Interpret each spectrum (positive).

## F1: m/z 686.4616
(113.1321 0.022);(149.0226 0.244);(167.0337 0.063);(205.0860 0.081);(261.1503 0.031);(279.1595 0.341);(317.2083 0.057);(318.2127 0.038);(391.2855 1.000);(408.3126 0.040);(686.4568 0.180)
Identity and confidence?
Best ion formula, uncertain: C40H64NO8+. Another ion of the same compound would help confirm this. (p = 0.56). It comes off at 9.4 min.
Annotated peaks: 149.0226 C8H5O3+ | 167.0337 C8H7O4+ | 205.0860 C12H13O3+ | 279.1595 C16H23O4+ | 317.2083 C20H29O3+ | 391.2855 C24H39O4+ | 686.4568 C40H64NO8+ (precursor)

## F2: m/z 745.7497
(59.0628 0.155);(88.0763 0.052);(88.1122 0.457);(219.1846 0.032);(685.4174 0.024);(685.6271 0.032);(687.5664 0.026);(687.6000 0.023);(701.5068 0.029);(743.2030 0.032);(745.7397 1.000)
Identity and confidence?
Low-mass fragments fit 88.1122 C5H14N+, 88.0763 C4H10NO+. It comes off at 9.4 min.

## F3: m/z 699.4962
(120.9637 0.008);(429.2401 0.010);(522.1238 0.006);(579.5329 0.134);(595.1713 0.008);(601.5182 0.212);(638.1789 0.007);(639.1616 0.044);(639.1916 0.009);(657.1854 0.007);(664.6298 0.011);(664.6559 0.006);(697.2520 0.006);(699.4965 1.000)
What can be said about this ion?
Likely formula C37H73O8P ([M+Na]+, ion C37H73NaO8P+). (p = 0.80). It comes off at 9.7 min.
Annotated peaks: 579.5329 C35H72NaO4+ (C2HO4P lost) | 601.5182 C37H70NaO4+ (H3PO4 lost) | 699.4965 C37H73NaO8P+ (precursor)

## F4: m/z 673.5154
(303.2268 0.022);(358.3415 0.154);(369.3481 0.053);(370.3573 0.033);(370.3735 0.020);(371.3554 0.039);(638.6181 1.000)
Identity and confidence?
Likely inorganic or metal-containing ion. This scan alone may not settle the call. (p = 0.78). It comes off at 9.3 min.

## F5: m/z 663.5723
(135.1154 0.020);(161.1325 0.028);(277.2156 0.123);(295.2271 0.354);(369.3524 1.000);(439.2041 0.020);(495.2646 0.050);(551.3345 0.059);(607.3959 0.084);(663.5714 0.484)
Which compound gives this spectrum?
Likely formula C45H74O3 ([M+H]+, ion C45H75O3+). Class: Steroids and steroid derivatives. (p = 0.99). It comes off at 9.5 min.
Annotated peaks: 277.2156 C18H29O2+ | 295.2271 C18H31O3+ | 369.3524 C27H45+ | 663.5714 C45H75O3+ (precursor)
Possible structures for C45H74O3 [M+H]+ (probability): CCCCCc1oc(CCCCCCC(=O)OC2CCC3(C)C(=CCC4C3CCC3(C)C(C(C)CCCC(C)C)CCC43)C2)c(C)c1C 14% | not listed 86%

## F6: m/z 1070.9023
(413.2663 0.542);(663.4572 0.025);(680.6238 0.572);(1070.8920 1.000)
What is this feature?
Best ion formula, uncertain: C66H120NO9+. Another ion of the same compound would help confirm this. It comes off at 9.4 min.

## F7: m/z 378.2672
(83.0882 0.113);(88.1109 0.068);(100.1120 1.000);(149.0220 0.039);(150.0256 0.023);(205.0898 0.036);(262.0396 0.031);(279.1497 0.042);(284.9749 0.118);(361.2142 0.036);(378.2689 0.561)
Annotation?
Ranked ion formulas (unconfirmed): C22H36NO4+ (43% of fragment height); C19H40NO4S+ (54% of fragment height). Low-mass fragments fit 100.1120 C6H14N+, 88.1109 C5H14N+. It comes off at 9.1 min.

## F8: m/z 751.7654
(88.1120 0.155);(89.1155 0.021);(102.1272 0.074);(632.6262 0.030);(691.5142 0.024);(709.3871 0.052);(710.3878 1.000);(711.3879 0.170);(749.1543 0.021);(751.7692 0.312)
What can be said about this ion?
Low-mass fragments fit 102.1272 C6H16N+, 88.1120 C5H14N+. It comes off at 9.0 min.

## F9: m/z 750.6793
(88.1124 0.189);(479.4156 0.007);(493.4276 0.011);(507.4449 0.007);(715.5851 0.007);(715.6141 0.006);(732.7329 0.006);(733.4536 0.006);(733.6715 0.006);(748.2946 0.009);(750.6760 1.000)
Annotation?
Ranked ion formulas (unconfirmed): C50H88NO3+ (59% of fragment height). Low-mass fragments fit 88.1124 C5H14N+. It comes off at 9.5 min.

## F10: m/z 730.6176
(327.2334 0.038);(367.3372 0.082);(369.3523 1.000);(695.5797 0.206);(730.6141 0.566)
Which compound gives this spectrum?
Probably CE 22:6;O, C49H76O3, as [M+NH4]+. (p = 0.85). It comes off at 9.2 min.
Annotated peaks: 367.3372 C27H43+ | 369.3523 C27H45+ | 695.5797 C49H75O2+ (H2O + NH3 lost) | 730.6141 C49H80NO3+ (precursor)

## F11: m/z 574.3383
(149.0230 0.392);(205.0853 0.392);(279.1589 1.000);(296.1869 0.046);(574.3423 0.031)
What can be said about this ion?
Ranked ion formulas (unconfirmed): C32H48NO8+ (95% of fragment height). It comes off at 9.5 min.

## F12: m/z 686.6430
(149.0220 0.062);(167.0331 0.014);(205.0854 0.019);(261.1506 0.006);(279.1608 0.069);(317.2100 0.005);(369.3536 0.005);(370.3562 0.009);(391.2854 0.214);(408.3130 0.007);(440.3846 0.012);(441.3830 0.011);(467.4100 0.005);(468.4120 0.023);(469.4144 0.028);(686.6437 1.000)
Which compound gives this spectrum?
Composition C43H85NNaO3+; not identified further. Another ion of the same compound would help confirm this. It comes off at 9.1 min.

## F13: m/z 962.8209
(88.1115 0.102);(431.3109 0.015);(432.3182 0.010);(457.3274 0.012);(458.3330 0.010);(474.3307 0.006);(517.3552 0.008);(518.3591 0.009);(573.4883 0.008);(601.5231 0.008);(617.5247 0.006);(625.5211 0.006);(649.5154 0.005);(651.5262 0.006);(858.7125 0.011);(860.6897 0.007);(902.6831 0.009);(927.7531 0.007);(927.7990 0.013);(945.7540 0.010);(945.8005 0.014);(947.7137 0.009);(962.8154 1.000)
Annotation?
Best ion formula, uncertain: C62H108NO6+. (p = 0.78). It comes off at 9.8 min.
Annotated peaks: 457.3274 C29H45O4+ | 573.4883 C37H65O4+ | 617.5247 C43H69O2+ | 625.5211 C41H69O4+ | 649.5154 C43H69O4+ | 858.7125 C57H94O5+• | 927.7990 C62H105NO4+• | 962.8154 C62H108NO6+ (precursor)

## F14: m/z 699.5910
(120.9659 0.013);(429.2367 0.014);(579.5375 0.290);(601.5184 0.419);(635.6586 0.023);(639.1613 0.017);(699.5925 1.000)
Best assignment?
Best ion formula, uncertain: C43H80NaO5+. It comes off at 9.0 min.
Annotated peaks: 579.5375 C37H71O4+ (C6H9NaO lost) | 699.5925 C43H80NaO5+ (precursor)

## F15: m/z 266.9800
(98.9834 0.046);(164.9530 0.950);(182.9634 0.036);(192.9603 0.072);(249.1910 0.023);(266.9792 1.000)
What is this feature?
Likely inorganic or metal-containing ion. (p = 0.80). It comes off at 9.2 min.

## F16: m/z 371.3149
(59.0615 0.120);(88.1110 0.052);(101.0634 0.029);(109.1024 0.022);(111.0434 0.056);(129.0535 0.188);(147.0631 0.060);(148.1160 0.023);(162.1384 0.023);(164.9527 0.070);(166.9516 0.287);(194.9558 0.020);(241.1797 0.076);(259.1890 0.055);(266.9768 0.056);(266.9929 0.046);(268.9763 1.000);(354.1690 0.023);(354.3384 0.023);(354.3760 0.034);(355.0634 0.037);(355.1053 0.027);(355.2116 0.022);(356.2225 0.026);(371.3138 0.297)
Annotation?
Best ion formula, uncertain: C22H43O4+. This spectrum alone may not be enough to confirm it. It comes off at 9.2 min.

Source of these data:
Source: Mus musculus
Time: 24 weeks of age
Material: plasma
Strain: C57BL/6
Treatment: high-fat diet, diet reversed to control
Project: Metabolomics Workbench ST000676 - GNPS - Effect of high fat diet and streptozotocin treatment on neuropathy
